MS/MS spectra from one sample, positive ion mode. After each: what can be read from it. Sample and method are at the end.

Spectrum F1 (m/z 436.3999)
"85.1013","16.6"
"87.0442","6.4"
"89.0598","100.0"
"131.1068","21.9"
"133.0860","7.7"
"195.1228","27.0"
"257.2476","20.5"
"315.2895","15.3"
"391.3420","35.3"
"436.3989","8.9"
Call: Tentatively 2-[2-[2-(2-hexadecoxyethoxy)ethoxy]ethoxy]ethanol, CCCCCCCCCCCCCCCCOCCOCCOCCOCCO or a related isomer (C24H50O5, [M+NH4]+). Class: Organooxygen compounds. Elutes at 11.4 min.
Peak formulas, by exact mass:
- m/z 85.1013 C6H13+
- m/z 87.0442 C4H7O2+
- m/z 131.1068 C7H15O2+
- m/z 195.1228 C8H19O5+
- m/z 391.3420 C22H47O5+ (loss of C2H7N)
- m/z 436.3989 C24H54NO5+ (precursor)
Chance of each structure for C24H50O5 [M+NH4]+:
- 2-[2-[2-(2-hexadecoxyethoxy)ethoxy]ethoxy]ethanol, CCCCCCCCCCCCCCCCOCCOCCOCCOCCO: 0.62
- something else: 0.38

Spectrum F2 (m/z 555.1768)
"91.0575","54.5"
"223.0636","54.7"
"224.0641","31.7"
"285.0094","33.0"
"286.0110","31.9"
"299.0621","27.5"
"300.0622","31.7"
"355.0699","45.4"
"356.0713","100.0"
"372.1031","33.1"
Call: No confident match or formula. Elutes at 11.3 min.

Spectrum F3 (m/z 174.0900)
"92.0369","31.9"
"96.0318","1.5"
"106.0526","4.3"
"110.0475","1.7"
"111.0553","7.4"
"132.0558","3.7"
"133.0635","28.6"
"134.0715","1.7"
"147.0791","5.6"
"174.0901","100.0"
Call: Losses from the precursor: HCN to 147.0791. Fragments with one fitting formula: 134.0715 C7H8N3+, 132.0558 C7H6N3+. Elutes at 11.3 min.

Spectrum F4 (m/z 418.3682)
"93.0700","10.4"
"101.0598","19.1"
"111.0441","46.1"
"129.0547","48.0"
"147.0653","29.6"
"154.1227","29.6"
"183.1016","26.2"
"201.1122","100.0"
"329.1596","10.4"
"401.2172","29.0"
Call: Ion formula C27H48NO2+; adduct and structure open. This ion alone may not settle the call. Some main peaks are unassigned, so the spectrum may be mixed. Elutes at 11.8 min.

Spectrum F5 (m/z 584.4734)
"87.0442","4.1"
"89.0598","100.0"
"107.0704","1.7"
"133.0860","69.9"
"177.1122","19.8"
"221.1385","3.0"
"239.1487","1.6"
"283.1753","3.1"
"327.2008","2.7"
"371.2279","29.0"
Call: Tentatively CCCCCCCCCCCCCCOCCOCCOCCOCCOCCOCCOCCOCCO or a related isomer (C30H62O9, [M+NH4]+). Elutes at 11.3 min.
Peak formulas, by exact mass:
- m/z 87.0442 C4H7O2+
- m/z 89.0598 C4H9O2+
- m/z 133.0860 C6H13O3+
- m/z 177.1122 C8H17O4+
- m/z 371.2279 C16H35O9+
Chance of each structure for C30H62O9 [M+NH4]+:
- CCCCCCCCCCCCCCOCCOCCOCCOCCOCCOCCOCCOCCO: 0.60
- something else: 0.40

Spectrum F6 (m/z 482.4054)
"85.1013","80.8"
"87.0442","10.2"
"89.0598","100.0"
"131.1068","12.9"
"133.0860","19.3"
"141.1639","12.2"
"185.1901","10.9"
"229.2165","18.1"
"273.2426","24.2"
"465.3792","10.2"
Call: Tentatively CCCCCCCCCCCCCOCCOCCOCCOCCOCCOCCO or a related isomer (C25H52O7, [M+NH4]+). Class: Organooxygen compounds. Elutes at 11.1 min.
Peak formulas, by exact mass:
- m/z 85.1013 C6H13+
- m/z 87.0442 C4H7O2+
- m/z 131.1068 C7H15O2+
- m/z 141.1639 C10H21+
- m/z 185.1901 C12H25O+
- m/z 229.2165 C14H29O2+
- m/z 465.3792 C25H53O7+ (loss of NH3)

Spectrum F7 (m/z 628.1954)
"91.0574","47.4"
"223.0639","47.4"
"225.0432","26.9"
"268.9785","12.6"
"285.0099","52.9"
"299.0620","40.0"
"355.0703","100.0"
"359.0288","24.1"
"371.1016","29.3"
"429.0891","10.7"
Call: Reads as siloxane background ion. Elutes at 11.7 min.

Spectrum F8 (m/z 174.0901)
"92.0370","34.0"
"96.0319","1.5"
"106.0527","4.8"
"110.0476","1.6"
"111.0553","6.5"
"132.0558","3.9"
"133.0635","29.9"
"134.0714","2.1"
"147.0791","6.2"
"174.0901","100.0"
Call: Losses from the precursor: HCN to 147.0791. Fragments with one fitting formula: 134.0714 C7H8N3+, 132.0558 C7H6N3+. Elutes at 11.8 min.

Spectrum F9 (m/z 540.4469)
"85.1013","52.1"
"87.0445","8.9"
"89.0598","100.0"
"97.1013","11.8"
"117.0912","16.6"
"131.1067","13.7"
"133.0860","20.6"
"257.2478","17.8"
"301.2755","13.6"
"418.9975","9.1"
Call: Tentatively CCCCCCCCCCCCCCOCCOCCOCCOCCOCCOCCOCCO or a related isomer (C28H58O8, [M+NH4]+). Class: Organooxygen compounds. Elutes at 11.3 min.
Peak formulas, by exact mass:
- m/z 85.1013 C6H13+
- m/z 87.0445 C4H7O2+
- m/z 97.1013 C7H13+
- m/z 117.0912 C6H13O2+
- m/z 131.1067 C7H15O2+
- m/z 257.2478 C16H33O2+
Chance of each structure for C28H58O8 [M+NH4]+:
- CCCCCCCCCCCCCCOCCOCCOCCOCCOCCOCCOCCO: 0.16
- CCCCCCCCCCCCOCC(C)OCC(C)OCCOCCOCCOCCOCCO: 0.06
- something else: 0.78

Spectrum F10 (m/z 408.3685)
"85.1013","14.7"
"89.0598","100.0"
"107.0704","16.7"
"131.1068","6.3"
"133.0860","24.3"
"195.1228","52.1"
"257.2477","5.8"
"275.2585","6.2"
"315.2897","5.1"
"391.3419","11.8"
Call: Tentatively 2-[2-[2-(2-tetradecoxyethoxy)ethoxy]ethoxy]ethanol, CCCCCCCCCCCCCCOCCOCCOCCOCCO or a related isomer (C22H46O5, [M+NH4]+). Class: Organooxygen compounds. Elutes at 11.3 min.
Peak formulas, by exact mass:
- m/z 85.1013 C6H13+
- m/z 107.0704 C4H11O3+
- m/z 131.1068 C7H15O2+
- m/z 195.1228 C8H19O5+
- m/z 275.2585 C16H35O3+ (loss of C6H15NO2)
- m/z 315.2897 C19H39O3+ (loss of C3H11NO2)
- m/z 391.3419 C22H47O5+ (loss of NH3)
Chance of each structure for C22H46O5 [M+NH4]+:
- 2-[2-[2-(2-tetradecoxyethoxy)ethoxy]ethoxy]ethanol, CCCCCCCCCCCCCCOCCOCCOCCOCCO: 0.62
- something else: 0.38

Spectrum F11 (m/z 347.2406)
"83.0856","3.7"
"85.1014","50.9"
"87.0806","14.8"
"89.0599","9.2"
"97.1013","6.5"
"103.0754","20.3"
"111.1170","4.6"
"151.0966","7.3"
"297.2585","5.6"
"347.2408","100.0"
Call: Fragments with one fitting formula: 151.0966 C6H15O4+, 111.1170 C8H15+, 103.0754 C5H11O2+, 97.1013 C7H13+, 89.0599 C4H9O2+, 87.0806 C5H11O+, 85.1014 C6H13+, 83.0856 C6H11+. Commonly read as 89.0599 (polyethylene glycol unit), though other structures fit. Elutes at 11.4 min.

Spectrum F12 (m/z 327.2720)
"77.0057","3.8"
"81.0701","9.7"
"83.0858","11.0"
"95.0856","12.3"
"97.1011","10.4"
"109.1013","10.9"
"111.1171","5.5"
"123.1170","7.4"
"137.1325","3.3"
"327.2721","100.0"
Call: Tentative composition C20H39OS+. Elutes at 11.5 min.
Peak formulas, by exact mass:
- m/z 77.0057 C2H5OS+
- m/z 81.0701 C6H9+
- m/z 83.0858 C6H11+
- m/z 95.0856 C7H11+
- m/z 97.1011 C7H13+
- m/z 109.1013 C8H13+
- m/z 111.1171 C8H15+
- m/z 123.1170 C9H15+
- m/z 137.1325 C10H17+ (loss of C10H22OS)
- m/z 327.2721 C20H39OS+ (precursor)

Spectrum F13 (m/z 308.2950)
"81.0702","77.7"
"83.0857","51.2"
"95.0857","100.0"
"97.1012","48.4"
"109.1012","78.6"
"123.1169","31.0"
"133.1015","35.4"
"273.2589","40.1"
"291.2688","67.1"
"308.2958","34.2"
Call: Ion C20H38NO+, likely [M+H]+ of C20H37NO; structure open. Elutes at 11.7 min.
Peak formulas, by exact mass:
- m/z 81.0702 C6H9+
- m/z 83.0857 C6H11+
- m/z 95.0857 C7H11+
- m/z 97.1012 C7H13+
- m/z 109.1012 C8H13+ (loss of C12H25NO)
- m/z 123.1169 C9H15+ (loss of C11H23NO)
- m/z 133.1015 C10H13+ (loss of C10H25NO)
- m/z 291.2688 C20H35O+ (loss of NH3)
- m/z 308.2958 C20H38NO+ (precursor)

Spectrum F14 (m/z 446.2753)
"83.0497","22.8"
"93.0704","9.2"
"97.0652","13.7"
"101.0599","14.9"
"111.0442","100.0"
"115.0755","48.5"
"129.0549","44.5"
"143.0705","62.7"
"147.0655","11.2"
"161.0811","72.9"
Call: Ion C22H40NO8+, likely [M+NH4]+ of C22H36O8; structure open. Elutes at 11.4 min.
Peak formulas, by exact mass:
- m/z 83.0497 C5H7O+
- m/z 93.0704 C7H9+
- m/z 97.0652 C6H9O+
- m/z 101.0599 C5H9O2+
- m/z 111.0442 C6H7O2+
- m/z 115.0755 C6H11O2+
- m/z 129.0549 C6H9O3+
- m/z 143.0705 C7H11O3+
- m/z 147.0655 C6H11O4+
- m/z 161.0811 C7H13O4+

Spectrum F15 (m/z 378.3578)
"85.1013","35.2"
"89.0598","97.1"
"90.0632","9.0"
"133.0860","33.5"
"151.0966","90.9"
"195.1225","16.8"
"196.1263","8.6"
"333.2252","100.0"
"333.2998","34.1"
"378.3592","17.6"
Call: Tentative composition C21H48NO4+. Elutes at 11.0 min.
Peak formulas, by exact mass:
- m/z 85.1013 C6H13+
- m/z 151.0966 C6H15O4+
- m/z 333.2998 C19H41O4+ (loss of C2H7N)
- m/z 378.3592 C21H48NO4+ (precursor)

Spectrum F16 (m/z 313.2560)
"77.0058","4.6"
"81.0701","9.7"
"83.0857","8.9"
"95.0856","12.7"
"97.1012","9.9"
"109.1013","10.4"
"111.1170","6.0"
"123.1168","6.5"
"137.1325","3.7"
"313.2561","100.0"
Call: Tentative composition C19H37OS+. Elutes at 11.3 min.
Peak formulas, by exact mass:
- m/z 77.0058 C2H5OS+
- m/z 81.0701 C6H9+
- m/z 83.0857 C6H11+
- m/z 95.0856 C7H11+
- m/z 97.1012 C7H13+
- m/z 109.1013 C8H13+
- m/z 111.1170 C8H15+
- m/z 123.1168 C9H15+ (loss of C10H22OS)
- m/z 137.1325 C10H17+ (loss of C9H20OS)
- m/z 313.2561 C19H37OS+ (precursor)

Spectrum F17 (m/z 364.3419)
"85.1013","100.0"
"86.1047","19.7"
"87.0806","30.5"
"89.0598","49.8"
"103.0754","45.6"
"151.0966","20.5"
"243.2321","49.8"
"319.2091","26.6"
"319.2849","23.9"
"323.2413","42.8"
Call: Tentative composition C20H46NO4+. Elutes at 10.9 min.
Peak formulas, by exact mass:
- m/z 85.1013 C6H13+
- m/z 87.0806 C5H11O+
- m/z 103.0754 C5H11O2+
- m/z 151.0966 C6H15O4+
- m/z 319.2849 C18H39O4+ (loss of C2H7N)

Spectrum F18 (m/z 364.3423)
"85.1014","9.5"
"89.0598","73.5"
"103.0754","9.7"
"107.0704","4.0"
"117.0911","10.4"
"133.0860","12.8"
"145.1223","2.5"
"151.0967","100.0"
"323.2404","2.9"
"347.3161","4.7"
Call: Tentatively 2-[2-(2-tetradecoxyethoxy)ethoxy]ethanol, CCCCCCCCCCCCCCOCCOCCOCCO or a related isomer (C20H42O4, [M+NH4]+). Class: Organooxygen compounds. Elutes at 11.4 min.
Peak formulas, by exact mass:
- m/z 85.1014 C6H13+
- m/z 103.0754 C5H11O2+
- m/z 107.0704 C4H11O3+
- m/z 117.0911 C6H13O2+
- m/z 151.0967 C6H15O4+
- m/z 347.3161 C20H43O4+ (loss of NH3)
Chance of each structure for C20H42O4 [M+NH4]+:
- 2-[2-(2-tetradecoxyethoxy)ethoxy]ethanol, CCCCCCCCCCCCCCOCCOCCOCCO: 0.60
- something else: 0.40

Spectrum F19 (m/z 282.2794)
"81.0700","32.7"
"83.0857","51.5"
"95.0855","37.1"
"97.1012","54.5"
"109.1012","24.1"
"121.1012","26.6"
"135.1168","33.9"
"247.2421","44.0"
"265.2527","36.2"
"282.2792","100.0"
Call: A weak lead: FA 18:1 amide, C18H35NO, [M+H]+. Elutes at 11.3 min.
Peak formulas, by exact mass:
- m/z 81.0700 C6H9+
- m/z 83.0857 C6H11+ (loss of C12H25NO)
- m/z 95.0855 C7H11+ (loss of C11H25NO)
- m/z 97.1012 C7H13+ (loss of C11H23NO)
- m/z 109.1012 C8H13+ (loss of C10H23NO)
- m/z 121.1012 C9H13+ (loss of C9H23NO)
- m/z 135.1168 C10H15+ (loss of C8H21NO)
- m/z 247.2421 C18H31+ (loss of H2O + NH3)
- m/z 265.2527 C18H33O+ (loss of NH3)
- m/z 282.2792 C18H36NO+ (precursor)

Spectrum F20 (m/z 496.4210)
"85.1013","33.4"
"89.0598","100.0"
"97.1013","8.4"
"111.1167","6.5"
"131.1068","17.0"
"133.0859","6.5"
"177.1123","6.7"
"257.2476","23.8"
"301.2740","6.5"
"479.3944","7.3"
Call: Tentatively 3,6,9,12,15,18-Hexaoxadotriacontan-1-ol, CCCCCCCCCCCCCCOCCOCCOCCOCCOCCOCCO or a related isomer (C26H54O7, [M+NH4]+). Class: Organooxygen compounds. Elutes at 11.3 min.
Peak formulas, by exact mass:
- m/z 85.1013 C6H13+
- m/z 97.1013 C7H13+
- m/z 111.1167 C8H15+
- m/z 131.1068 C7H15O2+
- m/z 257.2476 C16H33O2+
- m/z 479.3944 C26H55O7+ (loss of NH3)
Chance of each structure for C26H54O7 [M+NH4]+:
- 3,6,9,12,15,18-Hexaoxadotriacontan-1-ol, CCCCCCCCCCCCCCOCCOCCOCCOCCOCCOCCO: 0.29
- CCCCCCCCCCCCOCCOCCOCCOCCOCC(C)OCC(C)O (in silico): 0.04
- something else: 0.67

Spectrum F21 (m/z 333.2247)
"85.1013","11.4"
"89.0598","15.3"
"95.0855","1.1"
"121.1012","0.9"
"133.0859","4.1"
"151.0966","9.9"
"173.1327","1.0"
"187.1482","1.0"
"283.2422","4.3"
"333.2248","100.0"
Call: Fragments with one fitting formula: 173.1327 C13H17+, 151.0966 C6H15O4+, 133.0859 C6H13O3+, 121.1012 C9H13+, 95.0855 C7H11+, 89.0598 C4H9O2+, 85.1013 C6H13+. Commonly read as 133.0859 (polyethylene glycol unit), 89.0598 (polyethylene glycol unit), though other structures fit. Elutes at 11.0 min.

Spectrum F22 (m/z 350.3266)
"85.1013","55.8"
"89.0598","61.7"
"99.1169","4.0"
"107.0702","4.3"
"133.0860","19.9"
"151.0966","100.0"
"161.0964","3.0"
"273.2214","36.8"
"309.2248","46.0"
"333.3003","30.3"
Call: Tentatively 2-[2-(2-tridecoxyethoxy)ethoxy]ethanol, CCCCCCCCCCCCCOCCOCCOCCO or a related isomer (C19H40O4, [M+NH4]+). Elutes at 10.9 min.
Peak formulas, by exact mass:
- m/z 85.1013 C6H13+
- m/z 107.0702 C4H11O3+
- m/z 151.0966 C6H15O4+ (loss of C13H29N)
- m/z 333.3003 C19H41O4+ (loss of NH3)
Chance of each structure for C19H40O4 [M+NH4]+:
- 2-[2-(2-tridecoxyethoxy)ethoxy]ethanol, CCCCCCCCCCCCCOCCOCCOCCO: 0.55
- something else: 0.45

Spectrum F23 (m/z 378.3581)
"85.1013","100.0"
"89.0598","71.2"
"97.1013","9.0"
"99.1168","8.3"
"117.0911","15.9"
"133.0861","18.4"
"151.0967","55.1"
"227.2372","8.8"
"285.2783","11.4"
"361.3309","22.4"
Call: Tentatively 1-[1-(1-dodecoxypropan-2-yloxy)propan-2-yloxy]propan-2-ol, CCCCCCCCCCCCOCC(C)OCC(C)OCC(C)O or a related isomer (C21H44O4, [M+NH4]+). Class: Organooxygen compounds. Elutes at 11.7 min.
Peak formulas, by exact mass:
- m/z 85.1013 C6H13+
- m/z 97.1013 C7H13+
- m/z 99.1168 C7H15+
- m/z 117.0911 C6H13O2+
- m/z 151.0967 C6H15O4+
- m/z 285.2783 C18H37O2+ (loss of C3H11NO2)
- m/z 361.3309 C21H45O4+ (loss of NH3)
Chance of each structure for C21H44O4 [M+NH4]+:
- 1-[1-(1-dodecoxypropan-2-yloxy)propan-2-yloxy]propan-2-ol, CCCCCCCCCCCCOCC(C)OCC(C)OCC(C)O: 0.56
- 2-[2-(2-pentadecoxyethoxy)ethoxy]ethanol, CCCCCCCCCCCCCCCOCCOCCOCCO: 0.05
- 2-[2-(2-dodecoxypropoxy)propoxy]propan-1-ol, CCCCCCCCCCCCOC(C)COC(C)COC(C)CO: 0.03
- something else: 0.36

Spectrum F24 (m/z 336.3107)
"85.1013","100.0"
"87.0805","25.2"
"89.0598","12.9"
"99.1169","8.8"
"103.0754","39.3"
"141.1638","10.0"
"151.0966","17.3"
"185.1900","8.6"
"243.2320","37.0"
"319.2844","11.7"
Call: Tentatively Triethylene Glycol Monododecyl Ether, CCCCCCCCCCCCOCCOCCOCCO or a related isomer (C18H38O4, [M+NH4]+). Class: Organooxygen compounds. Elutes at 10.9 min.
Peak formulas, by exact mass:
- m/z 85.1013 C6H13+
- m/z 87.0805 C5H11O+
- m/z 99.1169 C7H15+
- m/z 103.0754 C5H11O2+
- m/z 141.1638 C10H21+ (loss of C8H21NO4)
- m/z 151.0966 C6H15O4+ (loss of C12H27N)
- m/z 243.2320 C15H31O2+ (loss of C3H11NO2)
- m/z 319.2844 C18H39O4+ (loss of NH3)

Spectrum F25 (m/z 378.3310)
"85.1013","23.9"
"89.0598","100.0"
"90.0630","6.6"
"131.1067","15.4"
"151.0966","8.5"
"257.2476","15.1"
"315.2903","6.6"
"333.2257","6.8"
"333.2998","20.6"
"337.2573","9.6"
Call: Fragments with one fitting formula: 151.0966 C6H15O4+, 131.1067 C7H15O2+, 89.0598 C4H9O2+, 85.1013 C6H13+. Commonly read as 89.0598 (polyethylene glycol unit), though other structures fit. Elutes at 11.2 min.

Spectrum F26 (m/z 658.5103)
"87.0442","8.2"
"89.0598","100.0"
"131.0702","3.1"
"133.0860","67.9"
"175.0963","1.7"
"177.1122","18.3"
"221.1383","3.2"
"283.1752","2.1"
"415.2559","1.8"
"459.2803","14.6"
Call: Ion C33H72NO11+, likely [M+NH4]+ of C33H68O11; structure open. Class: Organooxygen compounds. Elutes at 11.1 min.
Peak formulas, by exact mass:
- m/z 87.0442 C4H7O2+
- m/z 89.0598 C4H9O2+
- m/z 133.0860 C6H13O3+
- m/z 177.1122 C8H17O4+
- m/z 459.2803 C20H43O11+ (loss of C13H29N)
Chance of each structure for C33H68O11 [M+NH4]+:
- C13-Alcohol-10-ethoxylate, CCCCCCCCCCCCCOCCOCCOCCOCCOCCOCCOCCOCCOCCOCCO: 0.23
- CCCCCCCCCCCC(C)OCCOCCOCCOCCOCCOCCOCCOCCOCCOCCO: 0.20
- CC(C)CCCCCCCCCCOCCOCCOCCOCCOCCOCCOCCOCCOCCOCCO: 0.05
- something else: 0.52

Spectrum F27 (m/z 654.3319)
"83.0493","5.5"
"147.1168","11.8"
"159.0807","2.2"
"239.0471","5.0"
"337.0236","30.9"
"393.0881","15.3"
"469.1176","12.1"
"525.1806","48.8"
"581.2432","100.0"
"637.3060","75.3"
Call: Tentatively CC(C)(C)c1ccc(OP2(=O)OCC3(CO2)COP(=O)(Oc2ccc(C(C)(C)C)cc2C(C)(C)C)OC3)c(C(C)(C)C)c1 (C33H50O8P2, [M+NH4]+). Class: Organic phosphoric acids and derivatives. Elutes at 11.1 min.
Peak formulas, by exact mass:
- m/z 83.0493 C5H7O+
- m/z 147.1168 C11H15+
- m/z 239.0471 C11H12O4P+
- m/z 337.0236 C11H15O8P2+
- m/z 393.0881 C18H21NO5P2+•
- m/z 469.1176 C21H27O8P2+ (loss of C12H27N)
- m/z 525.1806 C25H35O8P2+ (loss of C8H19N)
- m/z 581.2432 C29H43O8P2+ (loss of C4H11N)
- m/z 637.3060 C33H51O8P2+ (loss of NH3)
Chance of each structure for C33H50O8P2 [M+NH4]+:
- CC(C)(C)c1ccc(OP2(=O)OCC3(CO2)COP(=O)(Oc2ccc(C(C)(C)C)cc2C(C)(C)C)OC3)c(C(C)(C)C)c1: 0.66
- something else: 0.34

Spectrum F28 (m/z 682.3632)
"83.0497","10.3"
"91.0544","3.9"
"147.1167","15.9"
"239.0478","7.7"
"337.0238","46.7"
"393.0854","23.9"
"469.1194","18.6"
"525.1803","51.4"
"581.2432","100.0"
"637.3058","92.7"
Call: Losses from the precursor: C2H7N to 637.3058. Fragments with one fitting formula: 147.1167 C11H15+, 83.0497 C5H7O+. Elutes at 11.1 min.

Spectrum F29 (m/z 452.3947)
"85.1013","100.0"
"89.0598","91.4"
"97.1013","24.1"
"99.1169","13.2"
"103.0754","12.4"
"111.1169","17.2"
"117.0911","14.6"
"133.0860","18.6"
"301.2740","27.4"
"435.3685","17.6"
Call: Tentatively CCCCCCCCCCCCCCOCCOCCOCCOCCOCCO or a related isomer (C24H50O6, [M+NH4]+). Class: Organooxygen compounds. Elutes at 11.3 min.
Peak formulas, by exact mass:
- m/z 85.1013 C6H13+
- m/z 97.1013 C7H13+
- m/z 99.1169 C7H15+
- m/z 103.0754 C5H11O2+
- m/z 111.1169 C8H15+
- m/z 117.0911 C6H13O2+
- m/z 435.3685 C24H51O6+ (loss of NH3)

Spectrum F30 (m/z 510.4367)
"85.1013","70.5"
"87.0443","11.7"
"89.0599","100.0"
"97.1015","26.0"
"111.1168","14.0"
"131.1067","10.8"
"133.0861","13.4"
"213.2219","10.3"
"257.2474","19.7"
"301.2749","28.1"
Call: Tentatively CCCCCCCCCCCCCCCOCCOCCOCCOCCOCCOCCO or a related isomer (C27H56O7, [M+NH4]+). Elutes at 11.5 min.
Peak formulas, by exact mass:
- m/z 85.1013 C6H13+
- m/z 87.0443 C4H7O2+
- m/z 97.1015 C7H13+
- m/z 111.1168 C8H15+
- m/z 131.1067 C7H15O2+
- m/z 213.2219 C14H29O+
- m/z 257.2474 C16H33O2+

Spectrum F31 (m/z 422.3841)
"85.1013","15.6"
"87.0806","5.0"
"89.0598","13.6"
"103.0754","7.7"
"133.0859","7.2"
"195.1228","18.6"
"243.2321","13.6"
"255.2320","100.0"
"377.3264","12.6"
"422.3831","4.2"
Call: Ion C23H52NO5+, likely [M+NH4]+ of C23H48O5; structure open. Some main peaks are unassigned, so the spectrum may be mixed. Elutes at 11.1 min.

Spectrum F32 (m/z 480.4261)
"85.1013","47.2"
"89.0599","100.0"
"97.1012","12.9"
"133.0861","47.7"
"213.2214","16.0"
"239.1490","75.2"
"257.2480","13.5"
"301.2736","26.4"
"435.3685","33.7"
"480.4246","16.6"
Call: Tentatively 2-[2-[2-[2-(2-hexadecoxyethoxy)ethoxy]ethoxy]ethoxy]ethanol, CCCCCCCCCCCCCCCCOCCOCCOCCOCCOCCO or a related isomer (C26H54O6, [M+NH4]+). Class: Organooxygen compounds. Elutes at 11.3 min.
Peak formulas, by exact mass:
- m/z 85.1013 C6H13+
- m/z 97.1012 C7H13+
- m/z 213.2214 C14H29O+
- m/z 239.1490 C10H23O6+
- m/z 257.2480 C16H33O2+
- m/z 435.3685 C24H51O6+ (loss of C2H7N)
- m/z 480.4246 C26H58NO6+ (precursor)
Chance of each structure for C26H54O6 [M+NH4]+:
- 2-[2-[2-[2-(2-hexadecoxyethoxy)ethoxy]ethoxy]ethoxy]ethanol, CCCCCCCCCCCCCCCCOCCOCCOCCOCCOCCO: 0.27
- something else: 0.73

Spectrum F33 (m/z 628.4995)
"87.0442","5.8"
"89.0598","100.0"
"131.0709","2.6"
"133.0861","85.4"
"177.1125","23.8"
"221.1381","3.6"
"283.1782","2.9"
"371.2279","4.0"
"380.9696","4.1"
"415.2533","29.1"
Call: Tentatively CCCCCCCCCCCCCCOCCOCCOCCOCCOCCOCCOCCOCCOCCO or a related isomer (C32H66O10, [M+NH4]+). Class: Organooxygen compounds. Elutes at 11.4 min.
Peak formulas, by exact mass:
- m/z 87.0442 C4H7O2+
- m/z 89.0598 C4H9O2+
- m/z 133.0861 C6H13O3+
- m/z 177.1125 C8H17O4+
- m/z 371.2279 C16H35O9+
- m/z 415.2533 C18H39O10+
Chance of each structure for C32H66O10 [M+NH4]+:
- CCCCCCCCCCCCCCOCCOCCOCCOCCOCCOCCOCCOCCOCCO: 0.66
- something else: 0.34

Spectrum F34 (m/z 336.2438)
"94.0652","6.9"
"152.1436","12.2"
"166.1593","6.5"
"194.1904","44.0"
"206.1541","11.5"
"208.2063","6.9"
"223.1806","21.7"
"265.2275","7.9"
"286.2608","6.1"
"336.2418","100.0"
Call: Fragments with one fitting formula: 166.1593 C11H20N+, 152.1436 C10H18N+, 94.0652 C6H8N+. Elutes at 11.3 min.

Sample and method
Source given for the study: environmental samples
Instrument: Q Exactive
Study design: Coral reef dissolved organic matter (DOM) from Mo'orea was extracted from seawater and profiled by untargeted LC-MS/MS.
Method: Q Exactive LC-MS/MS, PPL extract
Material: seawater DOM (PPL extract)
Setting: coral reef, Mo'orea
Study: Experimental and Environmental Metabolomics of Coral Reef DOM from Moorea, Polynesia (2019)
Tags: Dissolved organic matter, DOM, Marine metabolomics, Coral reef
